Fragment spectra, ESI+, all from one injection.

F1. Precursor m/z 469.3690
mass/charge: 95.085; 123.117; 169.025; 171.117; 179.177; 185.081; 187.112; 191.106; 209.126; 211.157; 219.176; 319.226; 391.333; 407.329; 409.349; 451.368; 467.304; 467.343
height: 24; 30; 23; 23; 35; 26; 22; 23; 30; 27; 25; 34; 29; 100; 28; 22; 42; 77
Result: Best ion formula, uncertain: C31H49O3+. A better scan would help confirm this. Some main peaks are unassigned, so the spectrum may be mixed. Eluted at 7.8 min.

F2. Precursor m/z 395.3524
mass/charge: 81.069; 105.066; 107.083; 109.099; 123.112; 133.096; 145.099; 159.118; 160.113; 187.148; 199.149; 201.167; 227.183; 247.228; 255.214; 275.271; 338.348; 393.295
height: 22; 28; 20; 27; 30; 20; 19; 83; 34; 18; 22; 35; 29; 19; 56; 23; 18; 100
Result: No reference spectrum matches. No confident formula. Fragments with one fitting formula: 159.118 C12H15+, 133.096 C5H13N2O2+, 81.069 C6H9+. Eluted at 8.4 min.

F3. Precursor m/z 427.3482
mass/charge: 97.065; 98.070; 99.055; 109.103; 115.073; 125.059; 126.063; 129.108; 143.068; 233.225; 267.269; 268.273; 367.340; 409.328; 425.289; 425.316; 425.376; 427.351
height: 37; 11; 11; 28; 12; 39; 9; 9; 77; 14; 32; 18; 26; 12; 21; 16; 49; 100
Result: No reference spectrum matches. No confident formula. Eluted at 8.2 min.

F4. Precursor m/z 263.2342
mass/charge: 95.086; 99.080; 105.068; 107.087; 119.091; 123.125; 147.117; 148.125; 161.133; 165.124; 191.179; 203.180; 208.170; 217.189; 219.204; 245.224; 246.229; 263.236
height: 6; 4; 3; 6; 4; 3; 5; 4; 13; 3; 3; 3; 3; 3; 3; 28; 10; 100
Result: The ion is C18H31O+. A better scan would help confirm this. Confidence 0.93. Eluted at 7.5 min.

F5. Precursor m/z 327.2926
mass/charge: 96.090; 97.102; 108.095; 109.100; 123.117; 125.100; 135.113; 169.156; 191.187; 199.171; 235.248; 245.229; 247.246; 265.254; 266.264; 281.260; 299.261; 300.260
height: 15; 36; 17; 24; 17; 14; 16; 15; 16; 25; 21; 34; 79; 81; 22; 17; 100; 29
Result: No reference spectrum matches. No confident formula. Mass differences fit C2H4 to 299.261. Fragments with one fitting formula: 123.117 C9H15+, 97.102 C7H13+. Eluted at 7.8 min.

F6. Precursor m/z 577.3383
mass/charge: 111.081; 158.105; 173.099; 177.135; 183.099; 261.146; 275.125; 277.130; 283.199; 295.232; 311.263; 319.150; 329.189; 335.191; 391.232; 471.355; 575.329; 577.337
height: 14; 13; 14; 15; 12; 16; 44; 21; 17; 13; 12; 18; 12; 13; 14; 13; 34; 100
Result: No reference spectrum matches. No confident formula. Fragments with one fitting formula: 111.081 C7H11O+. Eluted at 5.9 min.

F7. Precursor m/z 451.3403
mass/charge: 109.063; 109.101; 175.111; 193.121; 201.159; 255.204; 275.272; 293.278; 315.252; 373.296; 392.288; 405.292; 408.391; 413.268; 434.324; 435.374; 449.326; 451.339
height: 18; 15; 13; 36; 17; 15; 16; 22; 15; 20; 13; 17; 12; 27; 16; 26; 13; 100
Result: Best ion formula, uncertain: C27H47O5+. Eluted at 8.3 min.

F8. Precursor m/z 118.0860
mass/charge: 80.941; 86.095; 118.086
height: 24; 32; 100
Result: Best ion formula, uncertain: C5H12NO2+. A better scan would help confirm this. Eluted at 9.9 min.

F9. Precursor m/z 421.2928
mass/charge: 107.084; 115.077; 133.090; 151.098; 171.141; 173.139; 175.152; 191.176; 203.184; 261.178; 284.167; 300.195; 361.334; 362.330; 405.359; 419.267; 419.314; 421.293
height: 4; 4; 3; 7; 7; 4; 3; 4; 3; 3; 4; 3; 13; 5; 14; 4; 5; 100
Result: Best ion formula, uncertain: C23H42NaO5+. This ion alone may not settle the call. Eluted at 7.8 min.

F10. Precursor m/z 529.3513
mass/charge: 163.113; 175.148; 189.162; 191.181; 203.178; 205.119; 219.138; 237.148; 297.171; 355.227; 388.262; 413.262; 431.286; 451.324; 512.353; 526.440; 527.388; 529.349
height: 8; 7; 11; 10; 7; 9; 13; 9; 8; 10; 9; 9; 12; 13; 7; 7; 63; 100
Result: Best ion formula, uncertain: C32H49O6+. This spectrum alone may not be enough to confirm it. Confidence 0.58. Eluted at 6.9 min.

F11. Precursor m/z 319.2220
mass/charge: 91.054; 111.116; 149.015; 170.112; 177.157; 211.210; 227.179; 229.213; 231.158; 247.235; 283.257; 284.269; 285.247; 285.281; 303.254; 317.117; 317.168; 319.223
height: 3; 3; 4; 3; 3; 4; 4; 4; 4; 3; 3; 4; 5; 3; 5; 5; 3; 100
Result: Best ion formula, uncertain: C18H32NaO3+. A better scan would help confirm this. Eluted at 6.5 min.

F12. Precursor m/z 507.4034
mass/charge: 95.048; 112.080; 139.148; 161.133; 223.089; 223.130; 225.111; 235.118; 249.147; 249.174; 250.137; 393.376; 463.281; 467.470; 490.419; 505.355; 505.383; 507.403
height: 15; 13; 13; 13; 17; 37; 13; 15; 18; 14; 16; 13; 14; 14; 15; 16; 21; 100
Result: Best ion formula, uncertain: C31H55O5+. Some main peaks are unassigned, so the spectrum may be mixed. Eluted at 8.5 min.

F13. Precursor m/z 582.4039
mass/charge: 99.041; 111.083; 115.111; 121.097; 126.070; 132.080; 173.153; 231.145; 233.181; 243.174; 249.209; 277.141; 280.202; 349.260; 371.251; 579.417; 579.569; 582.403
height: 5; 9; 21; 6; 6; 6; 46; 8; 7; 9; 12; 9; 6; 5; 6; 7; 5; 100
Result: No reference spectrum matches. No confident formula. Fragments with one fitting formula: 132.080 C9H10N+, 121.097 C4H13N2O2+. Eluted at 8.7 min.

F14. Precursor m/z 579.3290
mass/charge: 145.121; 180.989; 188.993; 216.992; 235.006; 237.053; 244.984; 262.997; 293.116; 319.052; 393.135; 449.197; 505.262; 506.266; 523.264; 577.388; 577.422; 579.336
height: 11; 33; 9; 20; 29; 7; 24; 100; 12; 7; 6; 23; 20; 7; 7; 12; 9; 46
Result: Best ion formula, uncertain: C28H52O10P+. A better scan would help confirm this. Eluted at 7.5 min.

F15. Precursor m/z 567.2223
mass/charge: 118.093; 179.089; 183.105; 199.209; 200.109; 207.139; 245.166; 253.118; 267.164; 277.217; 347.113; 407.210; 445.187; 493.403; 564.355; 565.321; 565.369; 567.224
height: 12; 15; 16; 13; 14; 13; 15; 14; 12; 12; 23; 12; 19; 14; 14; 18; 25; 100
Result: Best ion formula, uncertain: C29H36NaO10+. A better scan would help confirm this. Eluted at 6.4 min.

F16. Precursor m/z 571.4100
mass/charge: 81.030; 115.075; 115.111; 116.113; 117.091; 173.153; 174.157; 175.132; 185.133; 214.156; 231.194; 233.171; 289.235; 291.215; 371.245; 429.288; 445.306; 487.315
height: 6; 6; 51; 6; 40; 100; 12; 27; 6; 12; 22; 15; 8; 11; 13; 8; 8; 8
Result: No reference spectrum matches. Formula candidates: C34H55N2O5+, score 0.26. Eluted at 8.7 min.

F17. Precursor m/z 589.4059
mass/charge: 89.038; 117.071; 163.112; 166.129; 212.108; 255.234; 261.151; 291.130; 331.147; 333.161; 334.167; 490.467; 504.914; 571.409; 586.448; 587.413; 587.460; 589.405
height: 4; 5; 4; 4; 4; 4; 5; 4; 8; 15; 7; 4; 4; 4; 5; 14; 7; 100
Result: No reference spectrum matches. No confident formula. Fragments with one fitting formula: 163.112 C11H15O+, 117.071 C9H9+, 89.038 C7H5+. Eluted at 8.5 min.

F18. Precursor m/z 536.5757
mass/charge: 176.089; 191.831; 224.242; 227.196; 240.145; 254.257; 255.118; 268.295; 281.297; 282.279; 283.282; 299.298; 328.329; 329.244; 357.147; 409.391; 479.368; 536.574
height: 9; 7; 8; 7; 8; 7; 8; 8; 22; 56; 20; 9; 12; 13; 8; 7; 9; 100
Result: Best ion formula, uncertain: C36H74NO+. Eluted at 9.7 min.

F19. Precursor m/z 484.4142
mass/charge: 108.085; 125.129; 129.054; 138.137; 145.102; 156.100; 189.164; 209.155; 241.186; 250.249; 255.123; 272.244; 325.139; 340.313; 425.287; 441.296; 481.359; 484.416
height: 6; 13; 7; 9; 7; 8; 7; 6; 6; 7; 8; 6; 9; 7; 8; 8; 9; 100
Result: The ion is C32H54NO2+. This ion alone may not settle the call. Eluted at 8.8 min.

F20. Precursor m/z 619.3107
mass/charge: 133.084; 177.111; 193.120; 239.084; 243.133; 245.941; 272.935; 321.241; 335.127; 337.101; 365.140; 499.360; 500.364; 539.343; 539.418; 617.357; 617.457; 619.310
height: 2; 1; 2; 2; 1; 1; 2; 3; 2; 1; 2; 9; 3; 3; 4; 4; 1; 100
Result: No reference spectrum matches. No confident formula. Mass differences fit HPO3 to 539.343. Eluted at 6.3 min.

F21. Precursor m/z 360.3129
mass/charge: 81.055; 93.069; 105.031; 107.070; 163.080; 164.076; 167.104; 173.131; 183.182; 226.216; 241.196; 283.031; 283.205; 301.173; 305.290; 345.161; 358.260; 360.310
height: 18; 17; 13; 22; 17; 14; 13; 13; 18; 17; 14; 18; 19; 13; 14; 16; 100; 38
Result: Best ion formula, uncertain: C20H42NO4+. A better scan would help confirm this. Some main peaks are unassigned, so the spectrum may be mixed. Eluted at 5.9 min.

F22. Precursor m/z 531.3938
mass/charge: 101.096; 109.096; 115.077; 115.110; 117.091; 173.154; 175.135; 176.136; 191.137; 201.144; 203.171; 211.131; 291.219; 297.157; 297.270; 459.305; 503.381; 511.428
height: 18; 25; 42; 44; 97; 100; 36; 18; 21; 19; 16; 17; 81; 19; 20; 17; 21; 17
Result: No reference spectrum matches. No confident formula. Fragments with one fitting formula: 173.154 C10H21O2+. Eluted at 8.5 min.

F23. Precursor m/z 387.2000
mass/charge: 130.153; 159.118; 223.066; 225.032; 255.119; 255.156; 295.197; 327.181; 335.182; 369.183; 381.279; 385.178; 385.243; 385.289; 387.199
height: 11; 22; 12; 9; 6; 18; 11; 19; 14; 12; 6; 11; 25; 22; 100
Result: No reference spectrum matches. No confident formula. Mass differences fit C2H4O2 to 327.181, C5H8O4 to 255.156. Eluted at 9.8 min.

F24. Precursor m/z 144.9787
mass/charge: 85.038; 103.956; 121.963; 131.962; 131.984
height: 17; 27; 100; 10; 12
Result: Reads as inorganic or metal-containing ion. Confidence 0.80. Eluted at 8.4 min.

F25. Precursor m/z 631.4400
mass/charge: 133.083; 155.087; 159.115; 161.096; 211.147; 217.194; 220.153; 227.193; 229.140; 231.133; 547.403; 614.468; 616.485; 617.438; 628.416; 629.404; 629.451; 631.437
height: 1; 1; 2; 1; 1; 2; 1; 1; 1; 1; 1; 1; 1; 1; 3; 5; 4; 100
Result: Best ion formula, uncertain: C32H64NaO10+. This ion alone may not settle the call. Eluted at 7.6 min.

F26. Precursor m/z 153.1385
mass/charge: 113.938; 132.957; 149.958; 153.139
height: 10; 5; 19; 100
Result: Best ion formula, uncertain: C9H17N2+. A better scan would help confirm this. Eluted at 9.9 min.

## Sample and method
Sample origin: Homo sapiens
Mass spectrometer: maXis
Preparation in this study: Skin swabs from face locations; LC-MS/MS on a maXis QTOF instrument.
Time: day 1, 8 hours after first use
Material: facial skin swab
Treatment: Colgate facial cleanser
Dataset: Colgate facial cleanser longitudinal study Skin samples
Tags: Facial cleanser, skin, temporal
